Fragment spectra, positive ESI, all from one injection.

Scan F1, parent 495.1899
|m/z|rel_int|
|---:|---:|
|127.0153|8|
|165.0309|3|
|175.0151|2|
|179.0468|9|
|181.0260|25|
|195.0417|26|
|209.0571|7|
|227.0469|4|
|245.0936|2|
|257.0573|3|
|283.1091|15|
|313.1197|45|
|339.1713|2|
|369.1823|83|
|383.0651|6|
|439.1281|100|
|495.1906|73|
Mass differences fit C4H8 to 439.1281. Tentative formulas, best first: C21H37O9P2+ (100% of fragment height). If right, neutral C21H36O9P2, [M+H]+. If C21H37O9P2+: peaks explained: 439.1281 C17H29O9P2+, 383.0651 C13H21O9P2+, 369.1823 C19H30O5P+, 313.1197 C15H22O5P+, 283.1091 C14H20O4P+, 227.0469 C10H12O4P+, 209.0571 C7H14O5P+, 195.0417 C6H12O5P+, 181.0260 C5H10O5P+, 179.0468 C6H12O4P+, 127.0153 C2H8O4P+. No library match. tR 274 s.

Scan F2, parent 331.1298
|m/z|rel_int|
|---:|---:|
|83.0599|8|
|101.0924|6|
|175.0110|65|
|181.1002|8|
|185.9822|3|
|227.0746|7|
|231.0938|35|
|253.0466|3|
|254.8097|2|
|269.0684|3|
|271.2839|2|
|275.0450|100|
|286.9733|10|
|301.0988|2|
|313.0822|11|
Ion formula probably C18H15N6O+. May be an in-source fragment. Much of the strong signal is not assigned to this ion. tR 276 s.

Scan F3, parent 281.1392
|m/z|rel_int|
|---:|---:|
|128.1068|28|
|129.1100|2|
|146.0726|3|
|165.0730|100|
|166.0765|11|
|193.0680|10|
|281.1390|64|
Likely 2-Methyl-4'-(methylthio)-2-morpholinopropiophenone, CSc1ccc(C(=O)C(C)(C)N2CCOCC2)cc1 (C15H21NO2S, [M+H]+). The selected precursor is its M+1 isotope peak. tR 276 s.

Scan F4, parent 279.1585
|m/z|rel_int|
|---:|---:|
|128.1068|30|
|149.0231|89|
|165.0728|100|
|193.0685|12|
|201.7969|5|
Composition C16H23O4+; not identified further. This scan alone may not settle the call. Much of the strong signal is not assigned to this ion. tR 281 s.

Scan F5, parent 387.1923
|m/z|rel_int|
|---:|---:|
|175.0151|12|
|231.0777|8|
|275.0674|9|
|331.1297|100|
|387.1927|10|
Ion formula probably C22H23N6O+. May be an in-source fragment. tR 282 s.
Fragment ions: m/z 331.1297 C18H15N6O+ loss of C4H8; m/z 387.1927 C22H23N6O+ precursor

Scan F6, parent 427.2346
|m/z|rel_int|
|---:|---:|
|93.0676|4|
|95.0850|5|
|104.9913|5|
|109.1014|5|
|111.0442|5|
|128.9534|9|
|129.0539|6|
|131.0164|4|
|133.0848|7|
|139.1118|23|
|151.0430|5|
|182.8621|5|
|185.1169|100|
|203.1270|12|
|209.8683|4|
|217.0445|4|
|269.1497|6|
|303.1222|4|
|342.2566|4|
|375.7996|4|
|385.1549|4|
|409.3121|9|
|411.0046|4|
Fragments with one fitting formula: 139.1118 C9H15O+, 111.0442 C6H7O2+. No confident formula. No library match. tR 285 s.

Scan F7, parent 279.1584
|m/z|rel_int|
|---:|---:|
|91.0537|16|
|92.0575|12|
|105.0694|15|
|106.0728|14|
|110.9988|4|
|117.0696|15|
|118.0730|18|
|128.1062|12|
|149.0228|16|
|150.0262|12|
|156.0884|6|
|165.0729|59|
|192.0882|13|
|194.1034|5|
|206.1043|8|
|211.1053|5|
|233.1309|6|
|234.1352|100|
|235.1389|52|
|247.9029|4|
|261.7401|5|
Composition C16H23O4+; not identified further. This scan alone may not settle the call. tR 293 s.

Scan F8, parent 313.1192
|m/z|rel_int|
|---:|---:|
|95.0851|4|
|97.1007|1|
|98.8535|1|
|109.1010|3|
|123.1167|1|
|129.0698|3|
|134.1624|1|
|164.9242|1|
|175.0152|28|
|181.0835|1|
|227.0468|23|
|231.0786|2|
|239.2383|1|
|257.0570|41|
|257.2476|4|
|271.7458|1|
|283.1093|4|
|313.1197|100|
Mass differences fit C4H8 to 257.0570. Tentative formulas, best first: C15H22O5P+ (69% of fragment height); C16H22ClO4+ (72% of fragment height). If right, neutral C15H21O5P, [M+H]+. If C15H22O5P+: main product ions: 283.1093 C14H20O4P+, 257.0570 C11H14O5P+, 227.0468 C10H12O4P+, 175.0152 C6H8O4P+, 129.0698 C10H9+, 109.1010 C8H13+, 95.0851 C7H11+. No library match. tR 294 s.

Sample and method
Organism or sample type: Homo sapiens
Acquired on: LTQ Velos ETD
Sample metadata: clinical group: undiagnosed disease network participant (proband or relative); material: blood plasma; method: LC-MS/MS lipidomics positive mode
Project: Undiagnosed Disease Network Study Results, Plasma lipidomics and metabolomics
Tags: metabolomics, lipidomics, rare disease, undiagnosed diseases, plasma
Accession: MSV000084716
